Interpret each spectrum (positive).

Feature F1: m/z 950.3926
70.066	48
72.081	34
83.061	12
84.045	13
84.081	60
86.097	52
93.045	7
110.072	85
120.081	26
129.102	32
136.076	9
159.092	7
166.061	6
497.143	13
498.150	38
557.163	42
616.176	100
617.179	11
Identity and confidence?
Small ions: 159.092 C10H11N2+, 120.081 C8H10N+, 110.072 C5H8N3+, 93.045 C5H5N2+, 86.097 C5H12N+, 84.081 C5H10N+, 84.045 C4H6NO+, 83.061 C4H7N2+, 72.081 C4H10N+, 70.066 C4H8N+. Possible markers: 120.081 (phenylalanine immonium), 110.072 (histidine immonium), 84.081 (lysine or pipecolate immonium). Retention 165 s.

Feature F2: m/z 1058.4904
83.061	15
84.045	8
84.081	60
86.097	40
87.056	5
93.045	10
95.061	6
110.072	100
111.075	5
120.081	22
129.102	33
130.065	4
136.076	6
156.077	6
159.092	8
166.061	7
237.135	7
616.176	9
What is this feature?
Small ions: 159.092 C10H11N2+, 156.077 C6H10N3O2+, 120.081 C8H10N+, 110.072 C5H8N3+, 95.061 C5H7N2+, 93.045 C5H5N2+, 86.097 C5H12N+, 84.081 C5H10N+, 84.045 C4H6NO+, 83.061 C4H7N2+. Possible markers: 120.081 (phenylalanine immonium), 110.072 (histidine immonium), 86.097 (leucine or isoleucine immonium). Retention 166 s.

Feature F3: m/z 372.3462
55.055	60	C4H7+
57.071	49	C4H9+
67.055	43	C5H7+
69.070	93	C5H9+
71.086	34	C5H11+
81.070	76	C6H9+
83.086	73	C6H11+
88.076	53
95.086	71	C7H11+
97.102	69	C7H13+
100.112	26
109.101	34	C8H13+
111.117	33	C8H15+
319.299	49	C22H39O+ loss of 2 H2O + NH3
336.326	47	C22H42NO+ loss of 2 H2O
354.336	48	C22H44NO2+ loss of H2O
356.211	100
372.345	33	C22H46NO3+ (precursor)
Identity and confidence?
The ion is C22H46NO3+. Retention 178 s.

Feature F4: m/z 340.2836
55.055	13	C4H7+
57.071	6	C4H9+
60.045	18	C2H6NO+
67.055	8	C5H7+
69.070	17	C5H9+
71.086	3	C5H11+
81.070	11	C6H9+
83.086	14	C6H11+
93.070	6	C7H9+
95.086	14	C7H11+
97.102	8	C7H13+
109.101	6	C8H13+
121.102	3	C9H13+
142.159	8	C9H20N+ loss of C11H18O3
154.123	4	C9H16NO+ loss of C11H22O2
280.263	14	C18H34NO+ loss of C2H4O2
298.273	19
340.285	100	C20H38NO3+ (precursor)
Annotation?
The ion is C20H38NO3+. Retention 187 s.

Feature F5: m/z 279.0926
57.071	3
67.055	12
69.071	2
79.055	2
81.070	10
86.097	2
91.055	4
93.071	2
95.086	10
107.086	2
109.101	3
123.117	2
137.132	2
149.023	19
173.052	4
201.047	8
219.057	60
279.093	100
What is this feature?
Ion formula probably C18H16OP+. Retention 191 s.

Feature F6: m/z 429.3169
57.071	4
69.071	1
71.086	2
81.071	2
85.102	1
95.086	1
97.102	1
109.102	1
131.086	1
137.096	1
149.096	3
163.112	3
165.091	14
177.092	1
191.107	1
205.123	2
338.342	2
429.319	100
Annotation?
Small ions: 137.096 C9H13O+, 131.086 C10H11+, 109.102 C8H13+, 97.102 C7H13+, 95.086 C7H11+, 85.102 C6H13+, 81.071 C6H9+, 71.086 C5H11+, 69.071 C5H9+, 57.071 C4H9+. Retention 231 s.

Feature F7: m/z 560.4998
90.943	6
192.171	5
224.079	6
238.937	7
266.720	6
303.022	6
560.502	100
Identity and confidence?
The ion is C34H67NNaO3+. Another ion of the same compound would help confirm this. Retention 241 s.

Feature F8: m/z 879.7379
67.055	15	C5H7+
69.071	11	C5H9+
81.070	19	C6H9+
83.086	8	C6H11+
86.019	6
95.086	11	C7H11+
109.102	8	C8H13+
110.012	5
121.101	7	C9H13+
134.100	6
173.845	6
220.995	5
260.844	5
425.727	5
508.403	6
772.074	5
879.744	100	C55H100NaO6+ (precursor)
Annotation?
Likely formula C55H100O6 ([M+Na]+, ion C55H100NaO6+). Class: Glycerolipids. This scan alone may not settle the call. Retention 302 s.

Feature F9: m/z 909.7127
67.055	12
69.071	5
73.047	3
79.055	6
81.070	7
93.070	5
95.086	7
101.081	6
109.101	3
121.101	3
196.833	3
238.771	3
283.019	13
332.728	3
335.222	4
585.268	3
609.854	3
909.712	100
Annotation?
Small ions: 121.101 C9H13+, 109.101 C8H13+, 95.086 C7H11+, 93.070 C7H9+, 81.070 C6H9+, 79.055 C6H7+, 69.071 C5H9+, 67.055 C5H7+. Retention 319 s.

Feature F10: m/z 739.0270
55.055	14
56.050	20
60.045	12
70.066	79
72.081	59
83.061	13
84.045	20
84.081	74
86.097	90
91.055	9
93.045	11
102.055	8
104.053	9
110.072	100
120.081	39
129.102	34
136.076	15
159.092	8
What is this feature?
Small ions: 159.092 C10H11N2+, 120.081 C8H10N+, 110.072 C5H8N3+, 102.055 C4H8NO2+, 93.045 C5H5N2+, 91.055 C7H7+, 86.097 C5H12N+, 84.081 C5H10N+, 84.045 C4H6NO+, 83.061 C4H7N2+, 72.081 C4H10N+, 70.066 C4H8N+, 60.045 C2H6NO+, 56.050 C3H6N+, 55.055 C4H7+. Possible markers: 120.081 (phenylalanine immonium), 110.072 (histidine immonium), 84.081 (lysine or pipecolate immonium). Retention 345 s.

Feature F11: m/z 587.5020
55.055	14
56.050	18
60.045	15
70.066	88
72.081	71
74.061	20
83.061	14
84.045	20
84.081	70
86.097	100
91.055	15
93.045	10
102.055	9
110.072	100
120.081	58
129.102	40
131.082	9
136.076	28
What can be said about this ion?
Small ions: 136.076 C8H10NO+, 131.082 C5H11N2O2+, 120.081 C8H10N+, 110.072 C5H8N3+, 102.055 C4H8NO2+, 93.045 C5H5N2+, 91.055 C7H7+, 86.097 C5H12N+, 84.081 C5H10N+, 84.045 C4H6NO+, 83.061 C4H7N2+, 74.061 C3H8NO+, 72.081 C4H10N+, 70.066 C4H8N+, 60.045 C2H6NO+, 56.050 C3H6N+, 55.055 C4H7+. Possible markers: 136.076 (tyrosine immonium), 120.081 (phenylalanine immonium), 110.072 (histidine immonium). Retention 352 s.

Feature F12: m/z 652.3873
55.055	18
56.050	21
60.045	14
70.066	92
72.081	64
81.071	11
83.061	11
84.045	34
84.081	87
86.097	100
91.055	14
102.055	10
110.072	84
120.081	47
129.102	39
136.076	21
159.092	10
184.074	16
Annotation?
Small ions: 159.092 C10H11N2+, 136.076 C8H10NO+, 120.081 C8H10N+, 110.072 C5H8N3+, 102.055 C4H8NO2+, 91.055 C7H7+, 86.097 C5H12N+, 84.081 C5H10N+, 84.045 C4H6NO+, 83.061 C4H7N2+, 81.071 C6H9+, 72.081 C4H10N+, 70.066 C4H8N+, 60.045 C2H6NO+, 56.050 C3H6N+, 55.055 C4H7+. Possible markers: 136.076 (tyrosine immonium), 120.081 (phenylalanine immonium), 110.072 (histidine immonium). Retention 352 s.

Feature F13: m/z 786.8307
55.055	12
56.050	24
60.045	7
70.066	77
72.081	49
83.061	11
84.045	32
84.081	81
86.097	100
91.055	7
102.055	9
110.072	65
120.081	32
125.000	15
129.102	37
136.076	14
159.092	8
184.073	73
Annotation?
Small ions: 159.092 C10H11N2+, 120.081 C8H10N+, 110.072 C5H8N3+, 102.055 C4H8NO2+, 91.055 C7H7+, 86.097 C5H12N+, 84.081 C5H10N+, 84.045 C4H6NO+, 83.061 C4H7N2+, 72.081 C4H10N+, 70.066 C4H8N+, 60.045 C2H6NO+, 56.050 C3H6N+, 55.055 C4H7+. Possible markers: 120.081 (phenylalanine immonium), 110.072 (histidine immonium), 84.081 (lysine or pipecolate immonium). Retention 353 s.

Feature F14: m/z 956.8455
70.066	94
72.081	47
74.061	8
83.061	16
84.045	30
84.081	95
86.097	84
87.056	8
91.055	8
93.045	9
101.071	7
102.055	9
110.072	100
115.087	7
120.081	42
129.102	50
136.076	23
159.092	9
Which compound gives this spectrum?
Small ions: 159.092 C10H11N2+, 136.076 C8H10NO+, 120.081 C8H10N+, 115.087 C5H11N2O+, 110.072 C5H8N3+, 102.055 C4H8NO2+, 101.071 C4H9N2O+, 93.045 C5H5N2+, 91.055 C7H7+, 87.056 C3H7N2O+, 86.097 C5H12N+, 84.081 C5H10N+, 84.045 C4H6NO+, 83.061 C4H7N2+, 74.061 C3H8NO+, 72.081 C4H10N+, 70.066 C4H8N+. Possible markers: 136.076 (tyrosine immonium), 120.081 (phenylalanine immonium), 110.072 (histidine immonium). Retention 353 s.

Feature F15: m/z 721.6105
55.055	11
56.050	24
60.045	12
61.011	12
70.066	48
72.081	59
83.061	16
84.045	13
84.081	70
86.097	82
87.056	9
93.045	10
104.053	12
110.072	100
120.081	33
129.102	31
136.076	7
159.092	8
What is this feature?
Small ions: 159.092 C10H11N2+, 120.081 C8H10N+, 110.072 C5H8N3+, 93.045 C5H5N2+, 87.056 C3H7N2O+, 86.097 C5H12N+, 84.081 C5H10N+, 84.045 C4H6NO+, 83.061 C4H7N2+, 72.081 C4H10N+, 70.066 C4H8N+, 60.045 C2H6NO+, 56.050 C3H6N+, 55.055 C4H7+. Possible markers: 120.081 (phenylalanine immonium), 110.072 (histidine immonium), 86.097 (leucine or isoleucine immonium). Retention 355 s.

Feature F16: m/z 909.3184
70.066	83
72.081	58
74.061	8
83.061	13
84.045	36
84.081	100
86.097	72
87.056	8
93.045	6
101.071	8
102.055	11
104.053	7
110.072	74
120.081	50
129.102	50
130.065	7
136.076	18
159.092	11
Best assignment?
Small ions: 159.092 C10H11N2+, 130.065 C9H8N+, 120.081 C8H10N+, 110.072 C5H8N3+, 102.055 C4H8NO2+, 101.071 C4H9N2O+, 93.045 C5H5N2+, 87.056 C3H7N2O+, 86.097 C5H12N+, 84.081 C5H10N+, 84.045 C4H6NO+, 83.061 C4H7N2+, 74.061 C3H8NO+, 72.081 C4H10N+, 70.066 C4H8N+. Possible markers: 120.081 (phenylalanine immonium), 110.072 (histidine immonium), 84.081 (lysine or pipecolate immonium). Retention 355 s.

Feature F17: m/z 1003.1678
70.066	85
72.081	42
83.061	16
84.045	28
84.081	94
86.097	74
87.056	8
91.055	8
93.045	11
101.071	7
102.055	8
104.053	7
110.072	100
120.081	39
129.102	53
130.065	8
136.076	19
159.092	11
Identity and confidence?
Small ions: 159.092 C10H11N2+, 130.065 C9H8N+, 120.081 C8H10N+, 110.072 C5H8N3+, 102.055 C4H8NO2+, 101.071 C4H9N2O+, 93.045 C5H5N2+, 91.055 C7H7+, 87.056 C3H7N2O+, 86.097 C5H12N+, 84.081 C5H10N+, 84.045 C4H6NO+, 83.061 C4H7N2+, 72.081 C4H10N+, 70.066 C4H8N+. Possible markers: 120.081 (phenylalanine immonium), 110.072 (histidine immonium), 86.097 (leucine or isoleucine immonium). Retention 357 s.

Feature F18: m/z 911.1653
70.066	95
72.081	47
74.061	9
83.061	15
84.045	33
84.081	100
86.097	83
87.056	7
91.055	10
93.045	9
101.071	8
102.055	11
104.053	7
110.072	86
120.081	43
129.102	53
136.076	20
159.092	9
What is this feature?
Small ions: 159.092 C10H11N2+, 120.081 C8H10N+, 110.072 C5H8N3+, 102.055 C4H8NO2+, 101.071 C4H9N2O+, 93.045 C5H5N2+, 91.055 C7H7+, 87.056 C3H7N2O+, 86.097 C5H12N+, 84.081 C5H10N+, 84.045 C4H6NO+, 83.061 C4H7N2+, 74.061 C3H8NO+, 72.081 C4H10N+, 70.066 C4H8N+. Possible markers: 120.081 (phenylalanine immonium), 110.072 (histidine immonium), 86.097 (leucine or isoleucine immonium). Retention 359 s.

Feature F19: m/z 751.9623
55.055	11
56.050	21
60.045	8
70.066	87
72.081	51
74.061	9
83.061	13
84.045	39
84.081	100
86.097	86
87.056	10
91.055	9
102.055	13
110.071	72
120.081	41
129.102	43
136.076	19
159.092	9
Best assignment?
Small ions: 159.092 C10H11N2+, 120.081 C8H10N+, 110.071 C5H8N3+, 102.055 C4H8NO2+, 91.055 C7H7+, 87.056 C3H7N2O+, 86.097 C5H12N+, 84.081 C5H10N+, 84.045 C4H6NO+, 83.061 C4H7N2+, 74.061 C3H8NO+, 72.081 C4H10N+, 70.066 C4H8N+, 60.045 C2H6NO+, 56.050 C3H6N+, 55.055 C4H7+. Possible markers: 120.081 (phenylalanine immonium), 110.071 (histidine immonium), 86.097 (leucine or isoleucine immonium). Retention 362 s.

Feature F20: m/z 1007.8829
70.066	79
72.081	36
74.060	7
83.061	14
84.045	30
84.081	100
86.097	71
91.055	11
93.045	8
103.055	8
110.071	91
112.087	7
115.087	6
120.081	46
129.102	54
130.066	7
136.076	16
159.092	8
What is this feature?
Small ions: 159.092 C10H11N2+, 130.066 C9H8N+, 120.081 C8H10N+, 115.087 C5H11N2O+, 112.087 C5H10N3+, 110.071 C5H8N3+, 103.055 C8H7+, 93.045 C5H5N2+, 91.055 C7H7+, 86.097 C5H12N+, 84.081 C5H10N+, 84.045 C4H6NO+, 83.061 C4H7N2+, 74.060 C3H8NO+, 72.081 C4H10N+, 70.066 C4H8N+. Possible markers: 120.081 (phenylalanine immonium), 110.071 (histidine immonium), 86.097 (leucine or isoleucine immonium). Retention 362 s.

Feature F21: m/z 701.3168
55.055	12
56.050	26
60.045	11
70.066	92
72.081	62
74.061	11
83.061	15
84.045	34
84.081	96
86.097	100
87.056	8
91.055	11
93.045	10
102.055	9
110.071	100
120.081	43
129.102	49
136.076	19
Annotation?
Small ions: 120.081 C8H10N+, 110.071 C5H8N3+, 102.055 C4H8NO2+, 93.045 C5H5N2+, 91.055 C7H7+, 87.056 C3H7N2O+, 86.097 C5H12N+, 84.081 C5H10N+, 84.045 C4H6NO+, 83.061 C4H7N2+, 74.061 C3H8NO+, 72.081 C4H10N+, 70.066 C4H8N+, 60.045 C2H6NO+, 56.050 C3H6N+, 55.055 C4H7+. Possible markers: 120.081 (phenylalanine immonium), 110.071 (histidine immonium), 86.097 (leucine or isoleucine immonium). Formula candidates: C39H49N4O4S2+ (100% of fragment height). Retention 362 s.

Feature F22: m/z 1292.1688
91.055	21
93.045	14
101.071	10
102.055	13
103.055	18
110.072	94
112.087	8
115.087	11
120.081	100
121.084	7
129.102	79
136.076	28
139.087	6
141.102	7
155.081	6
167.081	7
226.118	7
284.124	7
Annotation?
Small ions: 120.081 C8H10N+, 115.087 C5H11N2O+, 110.072 C5H8N3+, 103.055 C8H7+, 102.055 C4H8NO2+, 101.071 C4H9N2O+, 93.045 C5H5N2+, 91.055 C7H7+. Possible markers: 120.081 (phenylalanine immonium), 110.072 (histidine immonium), 91.055 (benzyl or tropylium). Retention 363 s.

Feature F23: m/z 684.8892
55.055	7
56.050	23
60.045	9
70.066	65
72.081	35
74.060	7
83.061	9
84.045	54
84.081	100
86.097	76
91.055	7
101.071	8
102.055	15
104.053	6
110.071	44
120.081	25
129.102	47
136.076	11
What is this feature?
Small ions: 120.081 C8H10N+, 110.071 C5H8N3+, 102.055 C4H8NO2+, 101.071 C4H9N2O+, 91.055 C7H7+, 86.097 C5H12N+, 84.081 C5H10N+, 84.045 C4H6NO+, 83.061 C4H7N2+, 74.060 C3H8NO+, 72.081 C4H10N+, 70.066 C4H8N+, 60.045 C2H6NO+, 56.050 C3H6N+, 55.055 C4H7+. Possible markers: 120.081 (phenylalanine immonium), 110.071 (histidine immonium), 86.097 (leucine or isoleucine immonium). Retention 363 s.

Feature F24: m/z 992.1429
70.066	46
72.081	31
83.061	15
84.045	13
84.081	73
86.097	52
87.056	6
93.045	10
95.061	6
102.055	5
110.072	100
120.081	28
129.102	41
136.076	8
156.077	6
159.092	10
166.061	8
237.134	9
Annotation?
Small ions: 159.092 C10H11N2+, 156.077 C6H10N3O2+, 120.081 C8H10N+, 110.072 C5H8N3+, 102.055 C4H8NO2+, 95.061 C5H7N2+, 93.045 C5H5N2+, 87.056 C3H7N2O+, 86.097 C5H12N+, 84.081 C5H10N+, 84.045 C4H6NO+, 83.061 C4H7N2+, 72.081 C4H10N+, 70.066 C4H8N+. Possible markers: 120.081 (phenylalanine immonium), 110.072 (histidine immonium), 86.097 (leucine or isoleucine immonium). Retention 365 s.

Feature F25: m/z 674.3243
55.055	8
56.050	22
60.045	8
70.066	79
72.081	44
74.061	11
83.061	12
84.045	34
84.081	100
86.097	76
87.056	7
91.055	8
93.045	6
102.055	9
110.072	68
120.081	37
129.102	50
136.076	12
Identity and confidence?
Small ions: 120.081 C8H10N+, 110.072 C5H8N3+, 102.055 C4H8NO2+, 93.045 C5H5N2+, 91.055 C7H7+, 87.056 C3H7N2O+, 86.097 C5H12N+, 84.081 C5H10N+, 84.045 C4H6NO+, 83.061 C4H7N2+, 74.061 C3H8NO+, 72.081 C4H10N+, 70.066 C4H8N+, 60.045 C2H6NO+, 56.050 C3H6N+, 55.055 C4H7+. Possible markers: 120.081 (phenylalanine immonium), 110.072 (histidine immonium), 86.097 (leucine or isoleucine immonium). Retention 367 s.

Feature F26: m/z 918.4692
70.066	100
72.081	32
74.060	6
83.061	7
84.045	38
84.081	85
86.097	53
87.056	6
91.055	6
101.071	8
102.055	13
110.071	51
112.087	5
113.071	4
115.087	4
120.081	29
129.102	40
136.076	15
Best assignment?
Small ions: 120.081 C8H10N+, 110.071 C5H8N3+, 102.055 C4H8NO2+, 101.071 C4H9N2O+, 91.055 C7H7+, 87.056 C3H7N2O+, 86.097 C5H12N+, 84.081 C5H10N+, 84.045 C4H6NO+, 83.061 C4H7N2+, 74.060 C3H8NO+, 72.081 C4H10N+, 70.066 C4H8N+. Possible markers: 120.081 (phenylalanine immonium), 110.071 (histidine immonium), 86.097 (leucine or isoleucine immonium). Retention 368 s.

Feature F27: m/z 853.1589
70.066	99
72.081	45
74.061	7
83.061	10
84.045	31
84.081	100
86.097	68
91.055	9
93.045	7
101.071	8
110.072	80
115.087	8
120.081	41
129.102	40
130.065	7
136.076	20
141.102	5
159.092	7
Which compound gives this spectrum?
Small ions: 159.092 C10H11N2+, 130.065 C9H8N+, 120.081 C8H10N+, 115.087 C5H11N2O+, 110.072 C5H8N3+, 101.071 C4H9N2O+, 93.045 C5H5N2+, 91.055 C7H7+, 86.097 C5H12N+, 84.081 C5H10N+, 84.045 C4H6NO+, 83.061 C4H7N2+, 74.061 C3H8NO+, 72.081 C4H10N+, 70.066 C4H8N+. Possible markers: 120.081 (phenylalanine immonium), 110.072 (histidine immonium), 86.097 (leucine or isoleucine immonium). Retention 369 s.

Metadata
Sample origin: Golden Syrian hamster
Mass spectrometer: Q Exactive Plus
Method: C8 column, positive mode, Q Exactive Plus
Material: spleen
Treatment: antibiotics
Health: uninfected
Dataset: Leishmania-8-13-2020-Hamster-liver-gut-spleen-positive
